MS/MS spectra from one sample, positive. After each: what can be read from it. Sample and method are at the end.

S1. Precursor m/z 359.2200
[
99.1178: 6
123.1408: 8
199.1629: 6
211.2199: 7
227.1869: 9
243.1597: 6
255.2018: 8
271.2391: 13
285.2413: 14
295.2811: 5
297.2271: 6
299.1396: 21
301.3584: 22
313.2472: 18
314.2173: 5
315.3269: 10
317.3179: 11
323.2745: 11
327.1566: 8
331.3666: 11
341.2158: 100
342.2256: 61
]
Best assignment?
Ion formula probably C22H31O4+. This scan alone may not settle the call. It comes off at 3.8 min.

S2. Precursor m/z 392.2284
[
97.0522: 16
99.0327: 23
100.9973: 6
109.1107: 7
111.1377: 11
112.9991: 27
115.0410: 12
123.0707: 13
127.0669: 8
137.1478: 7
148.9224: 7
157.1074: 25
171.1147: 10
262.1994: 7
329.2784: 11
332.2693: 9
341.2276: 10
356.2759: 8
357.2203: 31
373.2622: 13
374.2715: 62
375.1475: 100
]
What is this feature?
Ion formula probably C18H34NO8+. This scan alone may not settle the call. Some main peaks are unassigned, so the spectrum may be mixed. It comes off at 4.2 min.

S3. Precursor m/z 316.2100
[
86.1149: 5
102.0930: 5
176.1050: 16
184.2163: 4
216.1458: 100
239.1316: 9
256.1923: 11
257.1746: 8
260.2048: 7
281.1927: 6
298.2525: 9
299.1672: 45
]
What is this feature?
The ion is C16H30NO5+. This scan alone may not settle the call. It comes off at 3.1 min.

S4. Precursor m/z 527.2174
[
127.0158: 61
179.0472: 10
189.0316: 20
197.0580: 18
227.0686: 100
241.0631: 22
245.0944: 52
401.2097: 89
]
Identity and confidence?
Ion C22H41O10P2+, likely [M+H]+ of C22H40O10P2; structure open. Confidence 0.81. It comes off at 4.3 min.
Fragment ions: 127.0158: C2H8O4P+; 179.0472: C6H12O4P+; 189.0316: C7H10O4P+; 197.0580: C6H14O5P+; 227.0686: C7H16O6P+; 241.0631: C11H14O4P+; 245.0944: C11H18O4P+; 401.2097: C20H34O6P+
Candidates for C22H40O10P2 [M+H]+, with the chance of each: COP(=O)(OC)OCC(CO)(CO)COP(=O)(OC)Oc1ccc(C(C)(C)C)cc1C(C)(C)C (in silico), p=14%; something else, p=86%

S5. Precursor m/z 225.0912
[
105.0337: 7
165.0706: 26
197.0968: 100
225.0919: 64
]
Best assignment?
[M+H-H2O]+ of C15H14O3; best candidate, uncertain: methyl 2-hydroxy-2,2-diphenylacetate, COC(=O)C(O)(c1ccccc1)c1ccccc1. Confidence 0.69. It comes off at 4.4 min.
Fragment ions: 105.0337: C7H5O+; 165.0706: C13H9+ (loss of C2H4O2); 197.0968: C14H13O+ (loss of CO); 225.0919: C15H13O2+ (precursor)
Candidates for C15H14O3 [M+H-H2O]+, with the chance of each: methyl 2-hydroxy-2,2-diphenylacetate, COC(=O)C(O)(c1ccccc1)c1ccccc1, p=69%; something else, p=31%

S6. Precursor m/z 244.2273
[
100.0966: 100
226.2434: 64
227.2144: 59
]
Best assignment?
Ion formula probably C14H30NO2+. This scan alone may not settle the call. It comes off at 4.1 min.

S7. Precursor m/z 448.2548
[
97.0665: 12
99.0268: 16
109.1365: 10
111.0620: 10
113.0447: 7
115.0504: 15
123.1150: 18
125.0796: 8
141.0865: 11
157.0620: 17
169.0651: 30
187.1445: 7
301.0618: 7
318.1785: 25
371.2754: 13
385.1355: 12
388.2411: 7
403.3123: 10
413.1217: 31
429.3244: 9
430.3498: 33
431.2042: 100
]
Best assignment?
By mass alone: 115.0504 C4H7N2O2+. It comes off at 3.4 min.

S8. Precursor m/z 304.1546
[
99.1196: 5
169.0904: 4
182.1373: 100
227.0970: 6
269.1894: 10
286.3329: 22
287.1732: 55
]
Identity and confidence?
Ion formula probably C17H22NO4+. This scan alone may not settle the call. It comes off at 3.3 min.

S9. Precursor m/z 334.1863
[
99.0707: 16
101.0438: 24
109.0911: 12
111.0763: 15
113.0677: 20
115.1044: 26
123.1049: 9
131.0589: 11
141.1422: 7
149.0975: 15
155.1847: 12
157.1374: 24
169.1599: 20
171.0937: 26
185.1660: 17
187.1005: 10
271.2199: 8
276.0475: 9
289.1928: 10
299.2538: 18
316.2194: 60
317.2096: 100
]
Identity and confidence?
The ion is C15H28NO7+. This scan alone may not settle the call. It comes off at 3.8 min.

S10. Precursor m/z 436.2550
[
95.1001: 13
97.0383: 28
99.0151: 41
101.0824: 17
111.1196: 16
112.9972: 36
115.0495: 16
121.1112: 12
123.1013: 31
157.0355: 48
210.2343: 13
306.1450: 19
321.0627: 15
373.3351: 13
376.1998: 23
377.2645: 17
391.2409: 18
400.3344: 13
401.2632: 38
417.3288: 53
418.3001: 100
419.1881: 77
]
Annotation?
Ion formula probably C20H38NO9+. This scan alone may not settle the call. It comes off at 3.4 min.

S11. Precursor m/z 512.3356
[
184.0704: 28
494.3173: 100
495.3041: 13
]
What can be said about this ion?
The ion is C24H51NO8P+. This scan alone may not settle the call. Some main peaks are unassigned, so the spectrum may be mixed. It comes off at 3.7 min.

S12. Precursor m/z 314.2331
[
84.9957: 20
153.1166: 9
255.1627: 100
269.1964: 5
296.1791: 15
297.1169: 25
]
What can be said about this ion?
The ion is C17H32NO4+. This scan alone may not settle the call. Some main peaks are unassigned, so the spectrum may be mixed. It comes off at 3.2 min.

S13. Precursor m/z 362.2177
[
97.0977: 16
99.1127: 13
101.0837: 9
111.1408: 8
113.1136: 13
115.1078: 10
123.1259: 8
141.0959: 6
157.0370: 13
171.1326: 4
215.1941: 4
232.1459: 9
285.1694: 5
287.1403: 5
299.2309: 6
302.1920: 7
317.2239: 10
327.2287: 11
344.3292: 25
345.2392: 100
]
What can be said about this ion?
The ion is C17H32NO7+. This scan alone may not settle the call. Some main peaks are unassigned, so the spectrum may be mixed. It comes off at 3.7 min.

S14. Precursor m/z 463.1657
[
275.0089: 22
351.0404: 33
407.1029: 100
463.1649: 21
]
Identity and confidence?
Precursor loses C4H8 to 407.1029. Candidate ion formulas, none certain: C21H27N4O6S+, score 0.10. It comes off at 4.4 min.

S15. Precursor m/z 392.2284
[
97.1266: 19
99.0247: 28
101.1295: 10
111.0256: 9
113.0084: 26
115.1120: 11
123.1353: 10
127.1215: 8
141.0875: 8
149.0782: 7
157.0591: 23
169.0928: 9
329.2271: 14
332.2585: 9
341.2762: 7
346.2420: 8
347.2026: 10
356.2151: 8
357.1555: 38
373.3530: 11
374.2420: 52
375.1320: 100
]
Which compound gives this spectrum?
By mass alone: 115.1120 C7H15O+. It comes off at 3.5 min.

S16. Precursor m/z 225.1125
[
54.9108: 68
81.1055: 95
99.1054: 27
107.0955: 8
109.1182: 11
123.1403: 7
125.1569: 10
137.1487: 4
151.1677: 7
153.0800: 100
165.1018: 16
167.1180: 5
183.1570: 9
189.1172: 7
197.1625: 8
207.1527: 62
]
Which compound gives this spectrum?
Ion formula probably C12H17O4+. This scan alone may not settle the call. Some main peaks are unassigned, so the spectrum may be mixed. It comes off at 3.6 min.

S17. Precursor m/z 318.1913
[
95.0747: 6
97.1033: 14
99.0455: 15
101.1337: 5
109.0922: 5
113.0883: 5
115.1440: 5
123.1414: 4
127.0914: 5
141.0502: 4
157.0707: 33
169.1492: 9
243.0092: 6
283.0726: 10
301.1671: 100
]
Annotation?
The ion is C15H28NO6+. This scan alone may not settle the call. It comes off at 4.1 min.

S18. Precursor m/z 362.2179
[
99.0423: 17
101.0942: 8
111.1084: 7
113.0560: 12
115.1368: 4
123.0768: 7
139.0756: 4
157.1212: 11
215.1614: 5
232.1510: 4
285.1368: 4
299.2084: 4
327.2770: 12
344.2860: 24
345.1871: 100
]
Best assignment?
The ion is C17H32NO7+. This scan alone may not settle the call. It comes off at 4.3 min.

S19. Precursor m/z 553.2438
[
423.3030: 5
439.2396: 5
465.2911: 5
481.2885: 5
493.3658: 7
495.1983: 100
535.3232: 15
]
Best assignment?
Ion formula probably C29H38NaO9+. This scan alone may not settle the call. Confidence 0.75. It comes off at 4.3 min.
Fragment ions: 495.1983: C26H32NaO8+ (loss of C3H6O)

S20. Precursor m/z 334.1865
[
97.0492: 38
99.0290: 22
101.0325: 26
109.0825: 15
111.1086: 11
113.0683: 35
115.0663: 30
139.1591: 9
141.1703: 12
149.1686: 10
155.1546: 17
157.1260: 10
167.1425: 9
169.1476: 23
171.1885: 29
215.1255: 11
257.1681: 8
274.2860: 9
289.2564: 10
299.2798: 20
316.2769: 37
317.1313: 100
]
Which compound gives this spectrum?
The ion is C15H28NO7+. This scan alone may not settle the call. Some main peaks are unassigned, so the spectrum may be mixed. It comes off at 3.2 min.

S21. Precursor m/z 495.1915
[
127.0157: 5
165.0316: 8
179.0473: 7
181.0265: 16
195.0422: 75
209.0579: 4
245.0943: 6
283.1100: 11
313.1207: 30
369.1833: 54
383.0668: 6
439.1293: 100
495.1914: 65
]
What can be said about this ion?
Precursor loses C4H8 to 439.1293. Candidate ion formulas, none certain: C21H37O9P2+, score 0.53. If right, neutral C21H36O9P2, [M+H]+. Assuming C21H37O9P2+: fragment formulas: 439.1293 C17H29O9P2+, 383.0668 C13H21O9P2+, 369.1833 C19H30O5P+, 313.1207 C15H22O5P+, 283.1100 C14H20O4P+, 245.0943 C11H18O4P+, 209.0579 C7H14O5P+, 195.0422 C6H12O5P+, 181.0265 C5H10O5P+, 179.0473 C6H12O4P+, 165.0316 C5H10O4P+, 127.0157 C2H8O4P+. It comes off at 4.2 min.

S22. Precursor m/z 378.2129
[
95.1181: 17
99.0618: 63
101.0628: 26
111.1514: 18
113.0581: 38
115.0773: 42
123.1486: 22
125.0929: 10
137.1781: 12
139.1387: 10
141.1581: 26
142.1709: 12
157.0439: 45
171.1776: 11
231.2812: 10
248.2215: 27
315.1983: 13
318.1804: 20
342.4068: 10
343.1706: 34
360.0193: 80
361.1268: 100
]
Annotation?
Ion formula probably C17H32NO8+. This scan alone may not settle the call. Some main peaks are unassigned, so the spectrum may be mixed. It comes off at 3.4 min.

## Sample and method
MS platform: LTQ Velos ETD
Study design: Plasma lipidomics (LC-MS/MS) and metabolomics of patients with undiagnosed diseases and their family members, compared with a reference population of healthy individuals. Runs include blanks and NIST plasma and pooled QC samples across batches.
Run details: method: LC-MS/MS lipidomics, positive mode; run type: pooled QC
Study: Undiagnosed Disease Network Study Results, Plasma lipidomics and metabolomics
